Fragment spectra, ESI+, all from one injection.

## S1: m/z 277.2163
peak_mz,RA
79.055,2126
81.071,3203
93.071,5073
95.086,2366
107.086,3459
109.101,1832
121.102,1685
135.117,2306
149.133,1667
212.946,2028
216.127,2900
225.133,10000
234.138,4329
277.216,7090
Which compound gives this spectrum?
The ion is C18H29O2+. Estimated probability 1.00. It comes off at 8.8 min.
Peak assignments: m/z 79.055 C6H7+ | m/z 81.071 C6H9+ | m/z 93.071 C7H9+ | m/z 95.086 C7H11+ | m/z 107.086 C8H11+ | m/z 109.101 C8H13+ | m/z 121.102 C9H13+ | m/z 135.117 C10H15+ | m/z 149.133 C11H17+ | m/z 277.216 C18H29O2+ precursor

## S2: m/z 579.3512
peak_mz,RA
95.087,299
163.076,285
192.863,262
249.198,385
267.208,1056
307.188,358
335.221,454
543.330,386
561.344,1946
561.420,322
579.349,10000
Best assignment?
Best ion formula, uncertain: C30H52NaO9+. Estimated probability 0.70. It comes off at 8.9 min.
Peak assignments: m/z 163.076 C10H11O2+ | m/z 307.188 C16H28NaO4+ | m/z 335.221 C18H32NaO4+ | m/z 561.344 C30H50NaO8+ (loss of H2O) | m/z 579.349 C30H52NaO9+ precursor

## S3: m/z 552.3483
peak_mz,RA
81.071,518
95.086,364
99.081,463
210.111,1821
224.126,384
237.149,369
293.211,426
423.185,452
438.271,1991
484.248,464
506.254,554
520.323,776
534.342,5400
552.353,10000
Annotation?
Mass differences fit CH4O to 520.323. By mass alone: 99.081 C6H11O+, 95.086 C7H11+, 81.071 C6H9+. It comes off at 8.9 min.

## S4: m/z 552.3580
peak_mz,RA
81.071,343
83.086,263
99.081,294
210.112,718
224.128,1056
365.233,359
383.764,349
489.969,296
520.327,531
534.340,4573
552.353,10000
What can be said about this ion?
By mass alone: 99.081 C6H11O+, 83.086 C6H11+, 81.071 C6H9+. It comes off at 8.8 min.

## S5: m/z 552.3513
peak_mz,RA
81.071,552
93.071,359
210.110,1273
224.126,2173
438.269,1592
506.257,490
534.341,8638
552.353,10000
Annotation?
Best ion formula, uncertain: C28H51NNaO8+. This ion alone may not settle the call. Estimated probability 0.58. It comes off at 8.8 min.
Peak assignments: m/z 81.071 C6H9+ | m/z 93.071 C7H9+ | m/z 210.110 C9H17NNaO3+ | m/z 224.126 C10H19NNaO3+ | m/z 534.341 C28H49NNaO7+ (loss of H2O) | m/z 552.353 C28H51NNaO8+ precursor

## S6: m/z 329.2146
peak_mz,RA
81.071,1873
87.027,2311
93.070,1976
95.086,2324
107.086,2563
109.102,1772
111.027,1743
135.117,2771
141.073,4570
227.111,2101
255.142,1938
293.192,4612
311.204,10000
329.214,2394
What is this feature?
Best ion formula, uncertain: C18H33O3S+. Estimated probability 0.76. It comes off at 8.8 min.
Peak assignments: m/z 81.071 C6H9+ | m/z 87.027 C4H7S+ | m/z 93.070 C7H9+ | m/z 95.086 C7H11+ | m/z 107.086 C8H11+ | m/z 109.102 C8H13+ | m/z 111.027 C6H7S+ | m/z 135.117 C10H15+ | m/z 141.073 C8H13S+ | m/z 227.111 C12H19O2S+ | m/z 255.142 C14H23O2S+ (loss of C4H10O) | m/z 311.204 C18H31O2S+ (loss of H2O) | m/z 329.214 C18H33O3S+ precursor

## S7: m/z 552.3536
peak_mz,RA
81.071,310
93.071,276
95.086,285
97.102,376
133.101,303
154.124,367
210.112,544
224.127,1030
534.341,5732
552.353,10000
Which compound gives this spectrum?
By mass alone: 154.124 C9H16NO+, 97.102 C7H13+, 81.071 C6H9+. It comes off at 8.8 min.

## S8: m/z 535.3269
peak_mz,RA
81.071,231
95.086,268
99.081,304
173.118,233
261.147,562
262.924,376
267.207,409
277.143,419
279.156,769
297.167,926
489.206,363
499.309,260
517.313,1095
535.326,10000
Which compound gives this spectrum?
Best ion formula, uncertain: C28H48NaO8+. This scan alone may not settle the call. Estimated probability 0.89. It comes off at 8.9 min.
Peak assignments: m/z 81.071 C6H9+ | m/z 95.086 C7H11+ | m/z 99.081 C6H11O+ | m/z 173.118 C9H17O3+ | m/z 261.147 C14H22NaO3+ | m/z 277.143 C14H22NaO4+ | m/z 517.313 C28H46NaO7+ (loss of H2O) | m/z 535.326 C28H48NaO8+ precursor

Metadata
Species: Mus musculus
Instrument: Q Exactive
Method: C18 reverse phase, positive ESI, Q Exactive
Health: healthy
Extract: methanol-water (4:1)
Material: feces
Data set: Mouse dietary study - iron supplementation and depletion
Tags: Dietary study, iron, metals
